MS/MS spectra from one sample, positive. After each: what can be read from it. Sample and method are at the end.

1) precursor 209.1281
**INTENSE (> 30 %)** 107.059 108.070 109.074 121.077 [C7H9N2+ (C4H8O2 lost)] 122.080 123.091 [C7H11N2+ (C4H6O2 lost)] 132.081 [C9H10N+ (C2H7NO2 lost)] 133.074 134.085 [C8H10N2+•] 136.099 [C8H12N2+•] 137.106 145.075 [C9H9N2+ (C2H8O2 lost)] 147.091 [C9H11N2+ (C2H6O2 lost)] 158.080 161.108 [C10H13N2+ (CH4O2 lost)] 163.086 [C9H11N2O+ (C2H6O lost)] 165.101 [C9H13N2O+ (C2H4O lost)] 175.086 [C10H11N2O+ (CH6O lost)] 191.116 [C11H15N2O+ (H2O lost)] 193.098 [C10H13N2O2+ (CH4 lost)] 207.113 209.127 [C11H17N2O2+ precursor]
Which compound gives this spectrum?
Composition C11H17N2O2+; not identified further. Estimated probability 0.97. Retention 39 s.

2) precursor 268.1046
**INTENSE (> 30 %)** 136.062 [C5H6N5+ (C5H8O4 lost)]
**MODERATE (10–30 %)** 163.085 177.138 181.132 234.161
**FAINT (≤ 10 %)** 98.063 121.075 [C7H9N2+ (C3H5N3O4 lost)] 123.088 133.074 135.091 [C8H11N2+ (C2H3N3O4 lost)] 137.064 145.075 [C9H9N2+ (CH5N3O4 lost)] 159.093 163.121 165.104 175.083 176.125 193.134 204.109 207.112 225.169 252.170
Best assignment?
[M+H]+ of C10H13N5O4; a weak lead is Adenosine, Nc1ncnc2c1ncn2C1OC(CO)C(O)C1O or something close to it. Class: Purine nucleosides. Estimated probability 0.55. Retention 44 s.
Ranked candidates for C10H13N5O4 [M+H]+: Adenosine, Nc1ncnc2c1ncn2C1OC(CO)C(O)C1O, p=0.11 | 2-(hydroxymethyl)-5-(2-imino-1H-purin-9-yl)oxolane-3,4-diol, N=c1nc2c(c[nH]1)ncn2C1OC(CO)C(O)C1O, p=0.04 | something else, p=0.85

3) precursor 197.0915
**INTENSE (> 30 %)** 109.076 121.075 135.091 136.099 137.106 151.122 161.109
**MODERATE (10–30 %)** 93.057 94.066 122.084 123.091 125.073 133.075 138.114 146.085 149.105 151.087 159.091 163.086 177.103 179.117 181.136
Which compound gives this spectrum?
C9H13N2O3+; most likely C9H12N2O3 as [M+H]+. No structure assigned. Retention 61 s.

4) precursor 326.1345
**INTENSE (> 30 %)** 133.074 138.102 [C7H12N3+ (C7H8O6 lost)] 161.069 179.081 [C9H11N2O2+ (C5H9NO4 lost)] 195.111 [C10H15N2O2+ (C4H5NO4 lost)] 202.097 [C11H12N3O+ (C3H8O5 lost)] 216.113 [C12H14N3O+ (C2H6O5 lost)] 232.109 [C12H14N3O2+ (C2H6O4 lost)] 244.106 [C13H14N3O2+ (CH6O4 lost)] 248.102 [C12H14N3O3+ (C2H6O3 lost)] 262.118 [C13H16N3O3+ (CH2O2 + H2O lost)] 290.112 [C14H16N3O4+ (2 H2O lost)] 308.125 [C14H18N3O5+ (H2O lost)] 326.133 [C14H20N3O6+ precursor]
**MODERATE (10–30 %)** 107.061 [C6H7N2+] 109.075 [C6H9N2+] 149.070 [C8H9N2O+ (C6H11NO5 lost)] 159.054 [C9H7N2O+ (C5H13NO5 lost)] 177.101 [C10H13N2O+ (C4H7NO5 lost)] 199.109 [C12H13N3+•] 213.123 [C10H17N2O3+ (C4H3NO3 lost)] 218.091 [C11H12N3O2+ (C3H8O4 lost)]
Annotation?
C14H20N3O6+; most likely C14H19N3O6 as [M+H]+. No structure assigned. Estimated probability 0.82. Retention 61 s.

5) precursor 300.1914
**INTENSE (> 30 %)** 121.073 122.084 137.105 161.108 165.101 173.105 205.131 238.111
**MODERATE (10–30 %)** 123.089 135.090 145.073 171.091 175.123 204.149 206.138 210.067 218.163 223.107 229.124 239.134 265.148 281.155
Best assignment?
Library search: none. Candidate ion formulas, none certain: C14H26N3O4+ 0.09. Retention 67 s.

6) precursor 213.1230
**INTENSE (> 30 %)** 126.054 [C6H8NO2+ (C4H9NO lost)] 127.085 213.123 [C10H17N2O3+ precursor]
**MODERATE (10–30 %)** 84.081 [C5H10N+ (C5H7NO3 lost)] 87.047 109.076 [C6H9N2+ (C4H8O3 lost)] 110.060 [C6H8NO+ (C4H9NO2 lost)] 112.066 126.079 133.075 [C8H9N2+ (C2H8O3 lost)] 136.098 [C8H12N2+•] 148.081 149.105 151.124 167.070 [C9H11O3+ (CH6N2 lost)] 175.123 177.104 178.055 193.132 194.081
**FAINT (≤ 10 %)** 123.085 135.093
Identity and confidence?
C10H17N2O3+; most likely C10H16N2O3 as [M+H]+. No structure assigned. Estimated probability 0.80. Retention 72 s.

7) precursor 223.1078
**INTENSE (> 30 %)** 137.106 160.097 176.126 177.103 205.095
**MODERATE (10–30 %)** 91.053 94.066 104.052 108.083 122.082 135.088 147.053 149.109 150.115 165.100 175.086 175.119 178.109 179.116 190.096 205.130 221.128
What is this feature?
C11H15N2O3+; most likely C11H14N2O3 as [M+H]+. No structure assigned. Retention 74 s.

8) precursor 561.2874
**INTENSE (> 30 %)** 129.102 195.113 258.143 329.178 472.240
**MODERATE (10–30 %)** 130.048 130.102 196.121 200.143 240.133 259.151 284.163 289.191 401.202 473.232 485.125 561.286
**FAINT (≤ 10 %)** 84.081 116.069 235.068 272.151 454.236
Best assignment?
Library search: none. No formula scored well. Fragments with one fitting formula: 84.081 C5H10N+. Retention 79 s.

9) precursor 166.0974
**INTENSE (> 30 %)** 93.046 [C5H5N2+ (C3H7NO lost)] 121.075 [C7H9N2+ (CH3NO lost)]
**MODERATE (10–30 %)** 64.012 106.051 107.060 [C6H7N2+ (C2H5NO lost)] 119.060 [C7H7N2+ (CH5NO lost)] 120.062 122.082 149.071 [C8H9N2O+ (NH3 lost)]
**FAINT (≤ 10 %)** 81.047 92.048 [C6H6N+ (C2H6N2O lost)] 105.049 106.071 108.049 121.111 125.094 145.074 148.074 149.103 150.071 158.059 164.111
What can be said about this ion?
C8H12N3O+; most likely C8H11N3O as [M+H]+. No structure assigned. Estimated probability 0.85. Retention 100 s.

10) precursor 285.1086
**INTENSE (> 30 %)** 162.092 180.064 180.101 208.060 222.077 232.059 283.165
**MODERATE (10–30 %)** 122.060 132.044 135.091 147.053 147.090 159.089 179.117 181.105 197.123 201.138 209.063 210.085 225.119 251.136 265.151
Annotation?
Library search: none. Candidate ion formulas, none certain: C12H17N2O6+ 0.37. Fragments with one fitting formula: 135.091 C8H11N2+, 122.060 C7H8NO+. Retention 110 s.

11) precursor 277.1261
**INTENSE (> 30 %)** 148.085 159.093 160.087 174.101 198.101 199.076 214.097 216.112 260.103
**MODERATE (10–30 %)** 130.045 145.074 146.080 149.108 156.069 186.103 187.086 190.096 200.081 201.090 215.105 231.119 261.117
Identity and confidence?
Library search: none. No formula scored well. Precursor loses CH2O2 to 231.119. Fragments with one fitting formula: 146.080 C6H12NO3+. Retention 122 s.

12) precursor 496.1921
**INTENSE (> 30 %)** 188.071 [C11H10NO2+]
**MODERATE (10–30 %)** 146.060 [C9H8NO+] 189.073 205.097 [C11H13N2O2+]
**FAINT (≤ 10 %)** 86.063 118.063 118.090 132.079 144.080 147.063 159.091 [C10H11N2+] 170.057 180.127 182.078 190.074 206.102 210.074 227.100 246.093 284.196 [C14H26N3O3+] 285.206
Which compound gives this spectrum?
C22H30N3O10+; most likely C22H29N3O10 as [M+H]+. No structure assigned. Class: Carboxylic acids and derivatives. Estimated probability 0.86. Retention 133 s.

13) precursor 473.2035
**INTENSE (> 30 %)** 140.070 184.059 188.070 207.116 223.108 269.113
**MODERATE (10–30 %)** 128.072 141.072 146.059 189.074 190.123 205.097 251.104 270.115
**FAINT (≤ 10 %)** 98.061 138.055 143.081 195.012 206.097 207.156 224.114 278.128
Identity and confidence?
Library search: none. No formula scored well. Fragments with one fitting formula: 143.081 C6H11N2O2+, 98.061 C5H8NO+. Retention 135 s.

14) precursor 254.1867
**INTENSE (> 30 %)** 219.150 [C13H19N2O+ (H2O + NH3 lost)] 237.160 [C13H21N2O2+ (NH3 lost)]
**MODERATE (10–30 %)** 148.109 [C5H14N3O2+ (C8H10 lost)] 159.091 [C10H11N2+ (C3H13NO2 lost)] 162.115 [C10H14N2+•] 175.121 [C11H15N2+ (C2H9NO2 lost)] 177.105 238.162
**FAINT (≤ 10 %)** 108.043 [C6H6NO+ (C7H18N2O lost)] 108.082 [C7H10N+ (C6H14N2O2 lost)] 121.076 [C7H9N2+ (C6H15NO2 lost)] 122.086 135.094 147.092 149.107 [C9H13N2+ (C4H11NO2 lost)] 160.097 163.121 201.139 [C13H17N2+ (2 H2O + NH3 lost)] 202.141 235.107 237.124 239.169
Identity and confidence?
Ion formula probably C13H24N3O2+. Estimated probability 0.64. Retention 135 s.

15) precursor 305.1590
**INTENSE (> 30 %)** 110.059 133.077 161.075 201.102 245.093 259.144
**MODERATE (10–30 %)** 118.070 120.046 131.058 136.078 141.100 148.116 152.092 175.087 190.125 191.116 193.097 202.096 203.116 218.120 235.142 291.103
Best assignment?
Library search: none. No formula scored well. Retention 141 s.

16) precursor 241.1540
**INTENSE (> 30 %)** 195.148 [C11H19N2O+ (CH2O2 lost)] 241.154 [C12H21N2O3+ precursor]
**MODERATE (10–30 %)** 124.076 [C7H10NO+ (C5H11NO2 lost)] 178.124 196.154
**FAINT (≤ 10 %)** 79.053 [C6H7+ (C6H14N2O3 lost)] 81.056 84.042 88.039 [C3H6NO2+ (C9H15NO lost)] 96.082 [C6H10N+ (C6H11NO3 lost)] 103.055 [C8H7+ (C4H14N2O3 lost)] 106.066 107.979 109.048 110.030 111.036 134.024 134.098 136.078 140.111 150.133 221.142
What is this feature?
C12H21N2O3+; most likely C12H20N2O3 as [M+H]+. No structure assigned. Class: Carboxylic acids and derivatives. Estimated probability 0.80. Retention 174 s.

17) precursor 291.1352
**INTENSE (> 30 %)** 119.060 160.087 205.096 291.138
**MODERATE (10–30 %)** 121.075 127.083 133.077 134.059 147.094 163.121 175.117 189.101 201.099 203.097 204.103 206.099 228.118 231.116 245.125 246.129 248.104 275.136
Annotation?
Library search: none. No formula scored well. Fragments with one fitting formula: 119.060 C7H7N2+. Retention 213 s.

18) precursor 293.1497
**INTENSE (> 30 %)** 146.081 [C6H12NO3+ (C9H9NO lost)] 148.096 [C6H14NO3+ (C9H7NO lost)] 161.109 163.122 [C10H15N2+ (C5H6O4 lost)] 175.085 177.102 [C10H13N2O+ (C5H8O3 lost)] 189.102 [C11H13N2O+ (C4H8O3 lost)] 189.137 [C12H17N2+ (C3H4O4 lost)] 191.116 [C11H15N2O+ (C4H6O3 lost)] 207.111 [C11H15N2O2+ (C4H6O2 lost)] 219.116 237.160 [C13H21N2O2+ (C2O2 lost)] 291.133 293.151 [C15H21N2O4+ precursor]
**MODERATE (10–30 %)** 135.092 [C8H11N2+ (C7H10O4 lost)] 147.089 177.140 186.080 187.089 208.141 217.134 [C13H17N2O+ (C2H4O3 lost)] 261.169
Annotation?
Ion formula probably C15H21N2O4+. Estimated probability 0.58. Retention 223 s.

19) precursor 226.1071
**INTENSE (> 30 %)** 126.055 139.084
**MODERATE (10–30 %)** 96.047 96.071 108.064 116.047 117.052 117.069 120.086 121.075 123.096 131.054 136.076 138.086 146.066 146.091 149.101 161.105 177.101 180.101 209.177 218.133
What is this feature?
C11H16NO4+; most likely C11H15NO4 as [M+H]+. No structure assigned. Much of the strong signal is not assigned to this ion. Retention 225 s.

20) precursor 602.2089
**INTENSE (> 30 %)** 147.044 [C9H7O2+] 293.101 [C15H17O6+]
**MODERATE (10–30 %)** 148.047 274.093 [C11H16NO7+] 292.104 [C11H18NO8+] 317.066 [C16H13O7+]
**FAINT (≤ 10 %)** 119.056 130.048 142.050 166.085 [C9H12NO2+] 167.036 187.078 213.088 222.115 223.113 [C16H15O+] 226.069 [C10H12NO5+] 233.070 256.087 257.094 [C19H13O+] 294.108 599.272 600.282
Best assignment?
Ion formula probably C26H36NO15+. Estimated probability 0.84. Retention 268 s.

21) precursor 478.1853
**INTENSE (> 30 %)** 147.043 [C9H7O2+]
**MODERATE (10–30 %)** 116.077 119.050 [C8H7O+] 138.062 144.079 148.046 159.095 163.037 [C9H7O3+] 185.089 187.075 [C12H11O2+] 189.035 193.050 [C10H9O4+] 211.071 213.090 [C14H13O2+] 244.103 259.148 [C20H19+] 293.098 338.152 [C24H20NO+ (C3H8O6 lost)] 349.175
**FAINT (≤ 10 %)** 149.067 241.127 301.071 [C16H13O6+ (C11H15NO lost)]
Which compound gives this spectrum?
Ion formula probably C27H28NO7+. Estimated probability 0.72. Retention 306 s.

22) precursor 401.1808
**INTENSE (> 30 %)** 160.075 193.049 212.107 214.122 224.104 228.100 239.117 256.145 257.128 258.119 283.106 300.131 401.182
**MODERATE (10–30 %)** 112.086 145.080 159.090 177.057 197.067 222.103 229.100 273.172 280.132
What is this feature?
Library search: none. No formula scored well. Retention 308 s.

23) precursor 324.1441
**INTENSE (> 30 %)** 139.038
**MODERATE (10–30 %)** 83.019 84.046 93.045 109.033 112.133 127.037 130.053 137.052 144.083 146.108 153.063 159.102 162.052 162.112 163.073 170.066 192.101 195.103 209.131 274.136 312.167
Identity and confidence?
C16H22NO6+; most likely C16H21NO6 as [M+H]+. No structure assigned. Much of the strong signal is not assigned to this ion. Retention 328 s.

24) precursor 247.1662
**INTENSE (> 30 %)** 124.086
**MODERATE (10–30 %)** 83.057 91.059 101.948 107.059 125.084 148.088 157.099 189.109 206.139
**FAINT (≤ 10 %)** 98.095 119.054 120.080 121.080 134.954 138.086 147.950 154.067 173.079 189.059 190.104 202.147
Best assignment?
Ion formula probably C11H23N2O4+. Much of the strong signal is not assigned to this ion. Retention 603 s.

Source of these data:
Organism: Solanum tuberosum
Instrument: maXis Impact
Study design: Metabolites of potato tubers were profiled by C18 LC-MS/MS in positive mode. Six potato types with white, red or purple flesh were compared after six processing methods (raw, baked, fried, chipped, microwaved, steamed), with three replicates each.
Strain: Purple Majesty
Material: potato tuber
Method: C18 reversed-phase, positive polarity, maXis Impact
Treatment: Chips
Flesh color: Purple
Data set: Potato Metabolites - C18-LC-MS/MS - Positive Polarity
